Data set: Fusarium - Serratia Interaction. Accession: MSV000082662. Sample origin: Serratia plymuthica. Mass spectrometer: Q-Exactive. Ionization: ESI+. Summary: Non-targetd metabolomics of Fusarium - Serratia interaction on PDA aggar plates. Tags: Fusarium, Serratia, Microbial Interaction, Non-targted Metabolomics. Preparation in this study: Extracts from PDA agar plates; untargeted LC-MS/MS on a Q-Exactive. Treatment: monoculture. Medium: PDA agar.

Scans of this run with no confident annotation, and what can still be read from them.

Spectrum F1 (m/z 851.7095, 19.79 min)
81.0701 11 C6H9+
95.0856 14 C7H11+
97.1014 3 C7H13+
109.1013 5 C8H13+
180.9678 2
181.9238 2
455.7812 2
549.4899 4 C35H65O4+
571.4719 4
571.9029 2
573.4885 3
595.4714 4 C37H64NaO4+
851.7114 100 C53H96NaO6+ (precursor)
ID: Tentative composition C53H96NaO6+.

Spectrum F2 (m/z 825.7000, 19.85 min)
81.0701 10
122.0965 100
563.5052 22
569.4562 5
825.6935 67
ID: Tentative composition C51H94NaO6+. This ion alone may not settle the call. Some main peaks are unassigned, so the spectrum may be mixed.

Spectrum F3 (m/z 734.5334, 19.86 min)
81.0701 10 C6H9+
83.0857 6 C6H11+
85.1013 9 C6H13+
95.0855 17 C7H11+
97.1012 5 C7H13+
109.1013 10 C8H13+
114.0914 25 C6H12NO+
123.1169 5 C9H15+
211.2057 5 C14H27O+
523.4723 100 C33H63O4+
ID: Tentative composition C39H77NO9P+.

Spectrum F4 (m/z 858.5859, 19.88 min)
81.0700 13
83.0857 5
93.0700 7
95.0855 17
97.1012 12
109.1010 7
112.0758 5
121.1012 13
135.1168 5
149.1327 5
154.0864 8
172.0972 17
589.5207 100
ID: Small ions: 172.0972 C8H14NO3+, 121.1012 C9H13+, 109.1010 C8H13+, 97.1012 C7H13+, 95.0855 C7H11+, 93.0700 C7H9+, 83.0857 C6H11+, 81.0700 C6H9+. No formula scored well. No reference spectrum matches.

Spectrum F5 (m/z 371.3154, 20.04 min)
101.0598 59 C5H9O2+
111.0442 66 C6H7O2+
129.0546 95 C6H9O3+
147.0654 100 C6H11O4+
ID: Likely Di(2-ethylhexyl) adipate, CCCCC(CC)COC(=O)CCCCC(=O)OCC(CC)CCCC (C22H42O4, [M+H]+). Likely class: Fatty Acyls.
Ranked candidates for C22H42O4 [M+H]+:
0.70 Di(2-ethylhexyl) adipate, CCCCC(CC)COC(=O)CCCCC(=O)OCC(CC)CCCC
0.05 bis(2,2,4-trimethylpentyl) hexanedioate, CC(C)CC(C)(C)COC(=O)CCCCC(=O)OCC(C)(C)CC(C)C
0.04 Dioctyl adipate, CCCCCCCCOC(=O)CCCCC(=O)OCCCCCCCC
0.21 something else

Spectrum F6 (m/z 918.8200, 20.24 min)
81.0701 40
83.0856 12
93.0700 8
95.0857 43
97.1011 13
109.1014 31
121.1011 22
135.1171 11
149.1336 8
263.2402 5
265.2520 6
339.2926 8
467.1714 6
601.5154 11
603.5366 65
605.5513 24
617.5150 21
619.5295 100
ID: Small ions: 135.1171 C10H15+, 121.1011 C9H13+, 109.1014 C8H13+, 97.1011 C7H13+, 95.0857 C7H11+, 93.0700 C7H9+, 83.0856 C6H11+, 81.0701 C6H9+. No formula scored well. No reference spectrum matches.

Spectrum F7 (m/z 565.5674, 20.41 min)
281.2945 30 C18H37N2+
282.2793 99 C18H36NO+
299.3063 18 C18H39N2O+
309.3265 32 C20H41N2+
310.3103 100 C20H40NO+
327.3369 17 C20H43N2O+
565.5630 11 C36H73N2O2+ (precursor)
ID: Tentatively N-[2-(hexadecanoylamino)ethyl]octadecanamide, CCCCCCCCCCCCCCCCCC(=O)NCCNC(=O)CCCCCCCCCCCCCCC or a related isomer (C36H72N2O2, [M+H]+). Likely class: Fatty Acyls.
Ranked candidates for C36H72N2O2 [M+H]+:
0.51 N-[2-(hexadecanoylamino)ethyl]octadecanamide, CCCCCCCCCCCCCCCCCC(=O)NCCNC(=O)CCCCCCCCCCCCCCC
0.49 something else

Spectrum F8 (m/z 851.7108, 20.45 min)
81.0702 13 C6H9+
83.0859 3 C6H11+
93.0700 4 C7H9+
95.0859 11 C7H11+
97.1015 7 C7H13+
109.1011 7 C8H13+
121.1010 3 C9H13+
311.7734 2
406.2272 3
489.1599 2
563.2102 2
569.4539 3 C37H61O4+
571.4703 3 C37H63O4+
595.4706 3 C39H63O4+
609.2620 2
623.5014 5 C41H67O4+
781.9663 2
851.7108 100 C55H95O6+ (precursor)
ID: Tentative composition C55H95O6+. This ion alone may not settle the call.
